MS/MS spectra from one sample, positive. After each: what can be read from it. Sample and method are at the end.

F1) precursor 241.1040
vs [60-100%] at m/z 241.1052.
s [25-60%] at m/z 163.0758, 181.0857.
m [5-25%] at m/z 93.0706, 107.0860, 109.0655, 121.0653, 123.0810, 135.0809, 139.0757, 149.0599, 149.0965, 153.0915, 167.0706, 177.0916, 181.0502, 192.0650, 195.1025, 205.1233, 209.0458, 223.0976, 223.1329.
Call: Best ion formula, uncertain: C10H18NaO5+. Another ion of the same compound would help confirm this. Eluted at 3.2 min.
Annotated peaks: 241.1052 = C10H18NaO5+ precursor | 181.0857 = C10H13O3+ (H5NaO2 lost) | 167.0706 = C9H11O3+ (CH7NaO2 lost) | 163.0758 = C10H11O2+ (H7NaO3 lost) | 153.0915 = C9H13O2+ (CH5NaO3 lost) | 149.0965 = C10H13O+ (H5NaO4 lost) | 149.0599 = C9H9O2+ (CH9NaO3 lost) | 139.0757 = C8H11O2+ (C2H7NaO3 lost) | 135.0809 = C9H11O+ (CH7NaO4 lost) | 123.0810 = C8H11O+ (C2H7NaO4 lost) | 121.0653 = C8H9O+ (C2H9NaO4 lost) | 109.0655 = C7H9O+ (C3H9NaO4 lost) | 107.0860 = C8H11+ (C2H7NaO5 lost) | 93.0706 = C7H9+ (C3H9NaO5 lost)

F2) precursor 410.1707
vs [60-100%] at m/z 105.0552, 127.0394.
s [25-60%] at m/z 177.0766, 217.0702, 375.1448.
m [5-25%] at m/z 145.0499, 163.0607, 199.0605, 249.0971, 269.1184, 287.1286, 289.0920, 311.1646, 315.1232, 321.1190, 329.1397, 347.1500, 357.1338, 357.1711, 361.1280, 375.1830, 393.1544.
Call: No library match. No formula scored well. Small ions: 105.0552 C4H9O3+. Eluted at 3.7 min.

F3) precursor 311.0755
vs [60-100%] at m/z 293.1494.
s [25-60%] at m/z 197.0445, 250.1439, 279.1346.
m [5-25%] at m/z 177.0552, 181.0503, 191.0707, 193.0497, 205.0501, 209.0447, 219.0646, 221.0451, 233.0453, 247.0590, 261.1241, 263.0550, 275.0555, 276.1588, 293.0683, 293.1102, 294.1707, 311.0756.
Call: Best ion formula, uncertain: C14H15O8+. Eluted at 2.7 min.

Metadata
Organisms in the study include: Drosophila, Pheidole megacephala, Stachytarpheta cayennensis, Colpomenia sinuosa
Instrument: Q Exactive
Sample metadata: method: C18 reverse phase, positive mode, Q Exactive; latitude and longitude as deposited: 21.63 N, 158.04 W; extract: methanol (100%); material: seawater dissolved organic matter
Data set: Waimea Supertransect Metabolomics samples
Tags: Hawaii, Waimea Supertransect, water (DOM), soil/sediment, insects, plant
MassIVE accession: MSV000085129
